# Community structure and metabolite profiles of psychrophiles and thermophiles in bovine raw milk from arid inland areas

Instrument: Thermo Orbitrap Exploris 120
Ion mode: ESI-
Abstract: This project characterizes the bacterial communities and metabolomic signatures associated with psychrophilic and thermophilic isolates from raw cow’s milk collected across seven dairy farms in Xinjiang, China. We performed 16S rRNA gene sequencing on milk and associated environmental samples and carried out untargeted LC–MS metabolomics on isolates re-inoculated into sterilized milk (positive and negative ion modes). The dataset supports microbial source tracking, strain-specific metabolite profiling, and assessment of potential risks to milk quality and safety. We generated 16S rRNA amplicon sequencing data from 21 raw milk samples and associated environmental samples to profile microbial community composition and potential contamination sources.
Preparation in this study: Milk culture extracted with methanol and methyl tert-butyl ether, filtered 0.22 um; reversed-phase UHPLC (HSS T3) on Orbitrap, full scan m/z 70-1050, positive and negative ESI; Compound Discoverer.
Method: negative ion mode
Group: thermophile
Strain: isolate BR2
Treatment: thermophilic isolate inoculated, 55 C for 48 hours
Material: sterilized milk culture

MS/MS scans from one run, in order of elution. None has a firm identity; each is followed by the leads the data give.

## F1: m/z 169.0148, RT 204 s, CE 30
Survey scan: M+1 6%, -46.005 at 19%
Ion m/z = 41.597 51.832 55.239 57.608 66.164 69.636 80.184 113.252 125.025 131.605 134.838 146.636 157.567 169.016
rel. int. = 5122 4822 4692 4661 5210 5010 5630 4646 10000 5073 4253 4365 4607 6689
Losses from the precursor: CO2 to 125.025. The ion is C7H5O5-. A better scan would help confirm this. Some main peaks are unassigned, so the spectrum may be mixed.

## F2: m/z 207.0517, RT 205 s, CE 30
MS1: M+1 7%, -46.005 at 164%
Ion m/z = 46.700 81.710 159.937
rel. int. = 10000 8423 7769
The ion is C7H11O7-. A better scan would help confirm this. Some main peaks are unassigned, so the spectrum may be mixed.

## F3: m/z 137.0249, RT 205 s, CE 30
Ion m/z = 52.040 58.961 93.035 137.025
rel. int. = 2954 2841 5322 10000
Losses from the precursor: CO2 to 93.035. C7H5O3-; most likely C7H6O3 as [M-H]-. No structure assigned. The spectrum may be mixed.

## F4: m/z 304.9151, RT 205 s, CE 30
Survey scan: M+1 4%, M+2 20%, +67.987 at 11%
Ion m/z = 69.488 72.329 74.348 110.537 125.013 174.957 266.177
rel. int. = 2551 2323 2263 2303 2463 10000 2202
Likely inorganic or metal-containing ion. A better scan would help confirm this.

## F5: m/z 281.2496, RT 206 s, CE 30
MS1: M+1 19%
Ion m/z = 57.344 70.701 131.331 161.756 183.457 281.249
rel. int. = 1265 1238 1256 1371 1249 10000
The ion is C18H33O2-. A better scan would help confirm this.

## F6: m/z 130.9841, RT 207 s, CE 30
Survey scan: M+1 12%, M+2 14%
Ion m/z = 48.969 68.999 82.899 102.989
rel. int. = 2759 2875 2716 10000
Likely magnesium adduct ion: MgC2H3O5-. A better scan would help confirm this.

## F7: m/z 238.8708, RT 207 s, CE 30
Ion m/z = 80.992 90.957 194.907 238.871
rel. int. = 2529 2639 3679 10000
Likely inorganic or metal-containing ion. A better scan would help confirm this. The spectrum may be mixed.

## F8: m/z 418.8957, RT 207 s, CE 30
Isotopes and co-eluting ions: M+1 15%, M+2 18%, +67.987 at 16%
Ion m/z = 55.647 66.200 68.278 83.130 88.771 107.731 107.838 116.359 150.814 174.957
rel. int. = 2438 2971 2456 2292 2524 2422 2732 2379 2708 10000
Likely inorganic or metal-containing ion. A better scan would help confirm this.
